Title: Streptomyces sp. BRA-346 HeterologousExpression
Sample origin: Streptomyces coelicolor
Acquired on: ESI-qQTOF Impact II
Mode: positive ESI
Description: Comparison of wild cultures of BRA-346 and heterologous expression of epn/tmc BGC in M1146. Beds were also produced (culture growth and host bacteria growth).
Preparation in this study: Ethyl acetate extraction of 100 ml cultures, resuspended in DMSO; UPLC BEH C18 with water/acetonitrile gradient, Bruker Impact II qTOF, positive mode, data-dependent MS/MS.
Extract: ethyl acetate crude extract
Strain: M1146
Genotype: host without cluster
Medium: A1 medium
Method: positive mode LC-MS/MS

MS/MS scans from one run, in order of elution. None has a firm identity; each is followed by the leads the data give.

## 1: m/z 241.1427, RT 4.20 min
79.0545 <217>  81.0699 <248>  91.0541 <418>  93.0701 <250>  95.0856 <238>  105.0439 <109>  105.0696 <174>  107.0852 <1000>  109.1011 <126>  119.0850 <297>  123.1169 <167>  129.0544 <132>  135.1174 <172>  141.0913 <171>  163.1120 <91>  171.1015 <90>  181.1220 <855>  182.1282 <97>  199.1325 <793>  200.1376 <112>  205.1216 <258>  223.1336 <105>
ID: Likely formula C13H20O4 ([M+H]+, ion C13H21O4+). Estimated probability 0.87.
Assigned peaks: 79.0545 C6H7+ | 81.0699 C6H9+ | 91.0541 C7H7+ | 93.0701 C7H9+ | 95.0856 C7H11+ | 105.0696 C8H9+ | 107.0852 C8H11+ | 109.1011 C8H13+ | 119.0850 C9H11+ | 123.1169 C9H15+ | 129.0544 C6H9O3+ | 135.1174 C10H15+ | 141.0913 C8H13O2+ | 163.1120 C11H15O+ | 171.1015 C9H15O3+ | 181.1220 C11H17O2+ | 199.1325 C11H19O3+ | 205.1216 C13H17O2+ | 223.1336 C13H19O3+

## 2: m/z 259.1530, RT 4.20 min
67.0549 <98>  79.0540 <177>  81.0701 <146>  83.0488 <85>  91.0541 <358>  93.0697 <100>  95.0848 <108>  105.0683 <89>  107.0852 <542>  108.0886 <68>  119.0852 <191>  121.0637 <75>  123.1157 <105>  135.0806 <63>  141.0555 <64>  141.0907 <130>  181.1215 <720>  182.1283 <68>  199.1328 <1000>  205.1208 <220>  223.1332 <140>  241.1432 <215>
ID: Likely formula C13H22O5 ([M+H]+, ion C13H23O5+). Estimated probability 0.87.
Assigned peaks: 67.0549 C5H7+ | 79.0540 C6H7+ | 81.0701 C6H9+ | 83.0488 C5H7O+ | 91.0541 C7H7+ | 93.0697 C7H9+ | 95.0848 C7H11+ | 107.0852 C8H11+ | 119.0852 C9H11+ | 135.0806 C9H11O+ | 141.0555 C7H9O3+ | 141.0907 C8H13O2+ | 181.1215 C11H17O2+ | 199.1328 C11H19O3+ | 223.1332 C13H19O3+ | 241.1432 C13H21O4+

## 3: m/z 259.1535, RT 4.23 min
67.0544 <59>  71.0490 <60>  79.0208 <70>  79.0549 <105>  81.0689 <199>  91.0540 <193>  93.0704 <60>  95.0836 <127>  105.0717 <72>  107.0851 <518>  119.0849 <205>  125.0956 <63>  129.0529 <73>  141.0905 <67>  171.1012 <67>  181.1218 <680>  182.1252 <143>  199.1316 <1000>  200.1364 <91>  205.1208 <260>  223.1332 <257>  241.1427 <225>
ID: Likely formula C13H22O5 ([M+H]+, ion C13H23O5+). Estimated probability 0.87.
Assigned peaks: 67.0544 C5H7+ | 71.0490 C4H7O+ | 79.0549 C6H7+ | 81.0689 C6H9+ | 91.0540 C7H7+ | 93.0704 C7H9+ | 107.0851 C8H11+ | 119.0849 C9H11+ | 125.0956 C8H13O+ | 141.0905 C8H13O2+ | 171.1012 C9H15O3+ | 181.1218 C11H17O2+ | 223.1332 C13H19O3+ | 241.1427 C13H21O4+

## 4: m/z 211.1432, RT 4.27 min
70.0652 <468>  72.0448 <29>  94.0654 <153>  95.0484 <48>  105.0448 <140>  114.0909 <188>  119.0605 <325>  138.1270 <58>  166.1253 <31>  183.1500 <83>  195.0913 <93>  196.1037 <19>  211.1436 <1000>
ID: Tentatively Cyclo(proline-leucine), CC(C)CC1NC(=O)C2CCCN2C1=O or a related isomer (C11H18N2O2, [M+H]+). Class: Carboxylic acids and derivatives. Estimated probability 0.60.
Assigned peaks: 70.0652 C4H8N+ | 72.0448 C3H6NO+ | 94.0654 C6H8N+ | 95.0484 C6H7O+ | 105.0448 C6H5N2+ | 114.0909 C6H12NO+ | 138.1270 C9H16N+ | 183.1500 C10H19N2O+ | 211.1436 precursor
Candidates for C11H18N2O2 [M+H]+, with the chance of each: 0.39 Cyclo(proline-leucine), CC(C)CC1NC(=O)C2CCCN2C1=O | 0.61 not listed

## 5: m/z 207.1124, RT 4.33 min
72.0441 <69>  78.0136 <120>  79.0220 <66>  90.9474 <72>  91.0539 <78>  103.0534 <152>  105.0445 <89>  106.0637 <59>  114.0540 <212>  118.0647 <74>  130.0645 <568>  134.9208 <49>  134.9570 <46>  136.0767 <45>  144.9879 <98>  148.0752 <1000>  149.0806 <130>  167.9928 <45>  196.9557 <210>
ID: Tentative composition C11H15N2O2+. This spectrum alone may not be enough to confirm it. Estimated probability 0.84.
Assigned peaks: 72.0441 C3H6NO+ | 91.0539 C7H7+ | 103.0534 C8H7+ | 105.0445 C6H5N2+ | 114.0540 C5H8NO2+ | 118.0647 C8H8N+ | 130.0645 C9H8N+ | 136.0767 C8H10NO+ | 148.0752 C9H10NO+
Candidates for C11H14N2O2 [M+H]+, with the chance of each: 0.33 N-Acetylkynuramine, CC(=O)NCCC(=O)c1ccccc1N | 0.67 not listed

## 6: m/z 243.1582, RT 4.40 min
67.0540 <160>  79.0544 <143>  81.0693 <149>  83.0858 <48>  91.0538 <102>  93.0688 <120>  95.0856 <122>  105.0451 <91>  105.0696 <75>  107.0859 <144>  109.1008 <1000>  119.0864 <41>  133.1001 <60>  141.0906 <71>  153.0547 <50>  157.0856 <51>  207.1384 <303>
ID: Likely formula C13H22O4 ([M+H]+, ion C13H23O4+). Estimated probability 0.86.
Assigned peaks: 67.0540 C5H7+ | 79.0544 C6H7+ | 81.0693 C6H9+ | 83.0858 C6H11+ | 91.0538 C7H7+ | 95.0856 C7H11+ | 105.0696 C8H9+ | 107.0859 C8H11+ | 109.1008 C8H13+ | 119.0864 C9H11+ | 141.0906 C8H13O2+ | 157.0856 C8H13O3+ | 207.1384 C13H19O2+

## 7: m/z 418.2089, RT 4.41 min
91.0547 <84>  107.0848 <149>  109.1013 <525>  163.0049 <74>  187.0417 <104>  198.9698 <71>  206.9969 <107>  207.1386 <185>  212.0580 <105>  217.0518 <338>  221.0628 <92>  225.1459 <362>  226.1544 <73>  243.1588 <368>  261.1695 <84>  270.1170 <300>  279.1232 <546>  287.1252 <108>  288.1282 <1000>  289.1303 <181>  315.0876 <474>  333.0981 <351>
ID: Small ions: 109.1013 C8H13+, 91.0547 C7H7+.

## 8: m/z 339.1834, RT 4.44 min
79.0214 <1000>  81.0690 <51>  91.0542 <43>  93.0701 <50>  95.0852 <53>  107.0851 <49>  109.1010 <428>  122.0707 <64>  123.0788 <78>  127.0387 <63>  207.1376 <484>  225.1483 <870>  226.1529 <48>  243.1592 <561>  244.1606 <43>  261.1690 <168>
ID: Candidate ion formulas, none certain: C15H31O6S+, score 0.76. Top candidate: [M+H]+ of C15H30O6S. Assuming C15H31O6S+: peaks explained: 261.1690 C13H25O5+, 243.1592 C13H23O4+, 225.1483 C13H21O3+, 207.1376 C13H19O2+, 127.0387 C6H7O3+, 109.1010 C8H13+, 107.0851 C8H11+, 95.0852 C7H11+, 93.0701 C7H9+, 91.0542 C7H7+, 81.0690 C6H9+, 79.0214 C2H7OS+.

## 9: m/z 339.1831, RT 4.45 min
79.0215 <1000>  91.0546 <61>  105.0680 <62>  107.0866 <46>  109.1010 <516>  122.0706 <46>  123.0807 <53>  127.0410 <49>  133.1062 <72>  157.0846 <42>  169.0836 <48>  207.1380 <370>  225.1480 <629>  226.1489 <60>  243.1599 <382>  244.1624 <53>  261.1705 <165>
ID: Small ions: 123.0807 C8H11O+, 109.1010 C8H13+, 91.0546 C7H7+. Candidate ion formulas, none certain: C15H31O6S+, score 0.39.

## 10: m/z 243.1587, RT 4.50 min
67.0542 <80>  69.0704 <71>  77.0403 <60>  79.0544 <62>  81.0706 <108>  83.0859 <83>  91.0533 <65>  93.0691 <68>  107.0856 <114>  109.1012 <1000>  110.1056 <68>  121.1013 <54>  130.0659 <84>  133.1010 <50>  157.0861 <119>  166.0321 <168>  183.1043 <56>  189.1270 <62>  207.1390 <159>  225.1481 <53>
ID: Likely formula C13H22O4 ([M+H]+, ion C13H23O4+). Estimated probability 0.87.
Assigned peaks: 67.0542 C5H7+ | 69.0704 C5H9+ | 79.0544 C6H7+ | 81.0706 C6H9+ | 83.0859 C6H11+ | 91.0533 C7H7+ | 93.0691 C7H9+ | 107.0856 C8H11+ | 109.1012 C8H13+ | 121.1013 C9H13+ | 133.1010 C10H13+ | 157.0861 C8H13O3+ | 189.1270 C13H17O+ | 225.1481 C13H21O3+

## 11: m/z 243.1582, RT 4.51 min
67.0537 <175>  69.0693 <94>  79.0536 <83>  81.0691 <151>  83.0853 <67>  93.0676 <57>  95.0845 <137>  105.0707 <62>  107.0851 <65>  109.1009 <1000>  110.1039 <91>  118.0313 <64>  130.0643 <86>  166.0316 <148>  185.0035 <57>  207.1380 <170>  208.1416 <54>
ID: Likely formula C13H22O4 ([M+H]+, ion C13H23O4+). Estimated probability 0.90.
Assigned peaks: 67.0537 C5H7+ | 69.0693 C5H9+ | 79.0536 C6H7+ | 81.0691 C6H9+ | 83.0853 C6H11+ | 105.0707 C8H9+ | 107.0851 C8H11+ | 109.1009 C8H13+ | 207.1380 C13H19O2+

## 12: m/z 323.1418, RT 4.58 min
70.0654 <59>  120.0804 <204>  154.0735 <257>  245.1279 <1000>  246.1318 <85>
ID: Candidate ion formulas, none certain: C16H23N2O3S+, score 0.78. Top candidate: [M+H]+ of C16H22N2O3S. Assuming C16H23N2O3S+: fragment formulas: 245.1279 C14H17N2O2+, 120.0804 C8H10N+, 70.0654 C4H8N+.

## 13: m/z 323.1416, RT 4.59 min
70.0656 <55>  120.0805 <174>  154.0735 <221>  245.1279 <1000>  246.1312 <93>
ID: Candidate ion formulas, none certain: C16H23N2O3S+, score 0.67. Top candidate: [M+H]+ of C16H22N2O3S. Assuming C16H23N2O3S+: main product ions: 245.1279 C14H17N2O2+, 120.0805 C8H10N+, 70.0656 C4H8N+.

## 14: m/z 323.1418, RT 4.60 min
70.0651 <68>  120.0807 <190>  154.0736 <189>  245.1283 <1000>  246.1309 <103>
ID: Candidate ion formulas, none certain: C16H23N2O3S+, score 0.77. Top candidate: [M+H]+ of C16H22N2O3S. Assuming C16H23N2O3S+: peaks explained: 245.1283 C14H17N2O2+, 120.0807 C8H10N+, 70.0651 C4H8N+.

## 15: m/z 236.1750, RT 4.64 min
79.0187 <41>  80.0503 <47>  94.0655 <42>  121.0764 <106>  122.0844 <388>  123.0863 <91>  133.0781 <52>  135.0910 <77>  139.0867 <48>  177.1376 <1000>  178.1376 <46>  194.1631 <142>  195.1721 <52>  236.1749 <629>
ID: Tentative composition C13H22N3O+. This spectrum alone may not be enough to confirm it. Estimated probability 0.83.
Assigned peaks: 79.0187 C5H3O+ | 80.0503 C5H6N+ | 94.0655 C6H8N+ | 121.0764 C7H9N2+ | 122.0844 C7H10N2+• | 135.0910 C8H11N2+ | 139.0867 C7H11N2O+ | 177.1376 C11H17N2+ | 236.1749 precursor

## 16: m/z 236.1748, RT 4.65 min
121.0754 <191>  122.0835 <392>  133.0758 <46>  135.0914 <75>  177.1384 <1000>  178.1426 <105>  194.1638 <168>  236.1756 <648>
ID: Tentative composition C13H22N3O+. Estimated probability 0.68.
Assigned peaks: 121.0754 C7H9N2+ | 122.0835 C7H10N2+• | 133.0758 C8H9N2+ | 135.0914 C8H11N2+ | 177.1384 C11H17N2+ | 236.1756 precursor

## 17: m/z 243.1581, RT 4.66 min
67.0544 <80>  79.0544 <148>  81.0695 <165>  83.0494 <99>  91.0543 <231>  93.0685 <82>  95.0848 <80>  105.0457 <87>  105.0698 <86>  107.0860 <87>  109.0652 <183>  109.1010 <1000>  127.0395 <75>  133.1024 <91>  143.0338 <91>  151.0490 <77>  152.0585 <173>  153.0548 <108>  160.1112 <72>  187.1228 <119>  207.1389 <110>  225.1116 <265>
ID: Likely formula C13H22O4 ([M+H]+, ion C13H23O4+). A better scan would help confirm this. Estimated probability 0.85.
Assigned peaks: 67.0544 C5H7+ | 79.0544 C6H7+ | 81.0695 C6H9+ | 83.0494 C5H7O+ | 91.0543 C7H7+ | 95.0848 C7H11+ | 105.0698 C8H9+ | 107.0860 C8H11+ | 109.0652 C7H9O+ | 109.1010 C8H13+ | 127.0395 C6H7O3+ | 143.0338 C6H7O4+ | 207.1389 C13H19O2+

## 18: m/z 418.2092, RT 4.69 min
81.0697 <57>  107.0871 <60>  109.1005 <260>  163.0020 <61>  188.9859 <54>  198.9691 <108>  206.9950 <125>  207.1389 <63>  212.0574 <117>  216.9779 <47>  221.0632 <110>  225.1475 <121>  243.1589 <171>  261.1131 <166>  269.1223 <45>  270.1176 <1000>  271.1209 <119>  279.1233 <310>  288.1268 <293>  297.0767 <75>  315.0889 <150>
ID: Small ions: 109.1005 C8H13+, 81.0697 C6H9+.

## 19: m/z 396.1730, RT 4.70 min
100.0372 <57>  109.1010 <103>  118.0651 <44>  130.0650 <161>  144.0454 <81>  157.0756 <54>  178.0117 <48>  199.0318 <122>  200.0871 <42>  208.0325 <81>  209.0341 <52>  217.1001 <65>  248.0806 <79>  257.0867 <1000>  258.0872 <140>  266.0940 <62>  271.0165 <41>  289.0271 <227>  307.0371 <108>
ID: Small ions: 157.0756 C10H9N2+, 130.0650 C9H8N+, 109.1010 C8H13+. Commonly read as 130.0650 (indole methylene), though other structures fit.

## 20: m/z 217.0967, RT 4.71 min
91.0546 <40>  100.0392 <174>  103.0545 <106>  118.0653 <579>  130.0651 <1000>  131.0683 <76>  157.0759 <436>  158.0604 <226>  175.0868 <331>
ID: Likely N-Acetyl-beta-oxotryptamine, CC(=O)NCC(=O)c1c[nH]c2ccccc12 (C12H12N2O2, [M+H]+). Class: Indoles and derivatives. Estimated probability 0.71.
Assigned peaks: 91.0546 C7H7+ | 100.0392 C4H6NO2+ | 103.0545 C8H7+ | 118.0653 C8H8N+ | 130.0651 C9H8N+ indolylmethyl (quinolinium) | 157.0759 C10H9N2+ | 158.0604 C10H8NO+ | 175.0868 C10H11N2O+
Candidates for C12H12N2O2 [M+H]+, with the chance of each: 0.71 N-Acetyl-beta-oxotryptamine, CC(=O)NCC(=O)c1c[nH]c2ccccc12 | 0.04 N-[(1S)-1-(1H-indol-3-yl)-2-oxoethyl]acetamide, CC(=O)NC(C=O)c1c[nH]c2ccccc12 | 0.25 not listed

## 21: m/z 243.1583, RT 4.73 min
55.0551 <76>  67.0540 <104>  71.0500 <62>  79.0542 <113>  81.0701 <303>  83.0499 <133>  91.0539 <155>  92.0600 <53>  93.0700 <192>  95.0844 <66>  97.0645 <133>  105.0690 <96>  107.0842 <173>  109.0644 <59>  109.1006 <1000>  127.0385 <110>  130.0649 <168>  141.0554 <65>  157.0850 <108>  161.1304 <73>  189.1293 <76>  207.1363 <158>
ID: Likely formula C13H22O4 ([M+H]+, ion C13H23O4+). Estimated probability 0.86.
Assigned peaks: 55.0551 C4H7+ | 67.0540 C5H7+ | 71.0500 C4H7O+ | 79.0542 C6H7+ | 81.0701 C6H9+ | 83.0499 C5H7O+ | 91.0539 C7H7+ | 93.0700 C7H9+ | 97.0645 C6H9O+ | 105.0690 C8H9+ | 109.0644 C7H9O+ | 109.1006 C8H13+ | 127.0385 C6H7O3+ | 141.0554 C7H9O3+ | 157.0850 C8H13O3+

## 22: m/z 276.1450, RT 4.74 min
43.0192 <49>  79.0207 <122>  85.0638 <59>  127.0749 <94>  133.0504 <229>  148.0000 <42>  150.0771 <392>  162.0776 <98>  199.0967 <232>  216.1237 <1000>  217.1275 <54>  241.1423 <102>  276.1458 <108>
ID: Precursor loses C2H4O2 to 216.1237. Small ions: 162.0776 C7H8N5+, 150.0771 C6H8N5+. Candidate ion formulas, none certain: C13H18N5O2+, score 0.17.
